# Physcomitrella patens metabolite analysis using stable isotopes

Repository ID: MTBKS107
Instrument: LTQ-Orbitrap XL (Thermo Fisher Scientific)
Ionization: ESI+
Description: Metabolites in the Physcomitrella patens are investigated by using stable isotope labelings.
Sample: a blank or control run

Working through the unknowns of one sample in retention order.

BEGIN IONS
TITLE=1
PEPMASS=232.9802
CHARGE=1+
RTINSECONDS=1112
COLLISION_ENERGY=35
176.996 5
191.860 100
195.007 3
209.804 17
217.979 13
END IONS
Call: Reads as inorganic or metal-containing ion. (p = 0.65)

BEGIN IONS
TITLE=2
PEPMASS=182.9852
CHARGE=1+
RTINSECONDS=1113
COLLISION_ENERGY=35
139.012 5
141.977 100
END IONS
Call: Reads as inorganic or metal-containing ion. (p = 0.65)

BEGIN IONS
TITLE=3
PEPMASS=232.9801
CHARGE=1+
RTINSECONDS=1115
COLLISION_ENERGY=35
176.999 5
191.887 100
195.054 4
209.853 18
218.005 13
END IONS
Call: Reads as inorganic or metal-containing ion. This scan alone may not settle the call. (p = 0.78)

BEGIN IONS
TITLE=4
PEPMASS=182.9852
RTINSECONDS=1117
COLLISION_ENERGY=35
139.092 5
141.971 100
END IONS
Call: Reads as inorganic or metal-containing ion. (p = 0.65)

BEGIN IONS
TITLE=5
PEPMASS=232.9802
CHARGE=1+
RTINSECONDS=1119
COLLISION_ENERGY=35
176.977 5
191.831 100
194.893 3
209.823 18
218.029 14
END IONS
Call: Reads as inorganic or metal-containing ion. This scan alone may not settle the call. (p = 0.78)

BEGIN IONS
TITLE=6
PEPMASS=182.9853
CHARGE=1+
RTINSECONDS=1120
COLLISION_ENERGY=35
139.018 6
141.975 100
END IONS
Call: Reads as inorganic or metal-containing ion. (p = 0.65)

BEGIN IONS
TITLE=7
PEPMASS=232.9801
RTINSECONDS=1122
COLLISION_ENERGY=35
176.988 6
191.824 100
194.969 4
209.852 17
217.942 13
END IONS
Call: Reads as inorganic or metal-containing ion. (p = 0.80)

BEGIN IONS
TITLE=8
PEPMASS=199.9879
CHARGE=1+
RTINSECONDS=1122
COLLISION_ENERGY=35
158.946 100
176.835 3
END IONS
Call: Reads as inorganic or metal-containing ion. (p = 0.65)

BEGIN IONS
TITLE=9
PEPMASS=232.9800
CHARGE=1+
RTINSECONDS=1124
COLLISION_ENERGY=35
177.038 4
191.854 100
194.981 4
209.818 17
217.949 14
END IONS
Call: Reads as inorganic or metal-containing ion. This scan alone may not settle the call. (p = 0.78)

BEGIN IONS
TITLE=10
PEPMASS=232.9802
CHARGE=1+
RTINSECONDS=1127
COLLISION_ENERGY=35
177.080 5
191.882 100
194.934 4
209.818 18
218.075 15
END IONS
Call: Reads as inorganic or metal-containing ion. (p = 0.65)

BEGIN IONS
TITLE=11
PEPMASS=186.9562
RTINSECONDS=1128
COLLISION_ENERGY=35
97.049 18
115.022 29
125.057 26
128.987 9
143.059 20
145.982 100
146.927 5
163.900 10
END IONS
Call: Reads as inorganic or metal-containing ion. This scan alone may not settle the call. (p = 0.78)

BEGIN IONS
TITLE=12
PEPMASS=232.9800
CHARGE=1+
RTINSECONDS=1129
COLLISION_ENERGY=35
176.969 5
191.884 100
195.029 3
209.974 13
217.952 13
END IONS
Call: Reads as inorganic or metal-containing ion. (p = 0.65)

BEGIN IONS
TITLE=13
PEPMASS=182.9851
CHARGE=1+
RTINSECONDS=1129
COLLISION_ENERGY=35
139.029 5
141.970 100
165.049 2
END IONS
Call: Reads as inorganic or metal-containing ion. (p = 0.65)

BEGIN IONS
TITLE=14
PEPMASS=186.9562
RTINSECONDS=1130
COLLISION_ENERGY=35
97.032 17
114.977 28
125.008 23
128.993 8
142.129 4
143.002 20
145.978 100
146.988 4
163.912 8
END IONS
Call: Reads as inorganic or metal-containing ion. This scan alone may not settle the call. (p = 0.78)

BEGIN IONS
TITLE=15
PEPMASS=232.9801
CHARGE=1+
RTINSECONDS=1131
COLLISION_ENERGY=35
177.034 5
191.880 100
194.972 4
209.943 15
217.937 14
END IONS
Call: Reads as inorganic or metal-containing ion. This scan alone may not settle the call. (p = 0.78)

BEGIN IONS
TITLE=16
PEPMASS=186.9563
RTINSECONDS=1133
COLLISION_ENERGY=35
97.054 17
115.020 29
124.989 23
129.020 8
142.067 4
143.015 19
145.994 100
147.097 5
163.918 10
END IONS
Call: Reads as inorganic or metal-containing ion. This scan alone may not settle the call. (p = 0.78)
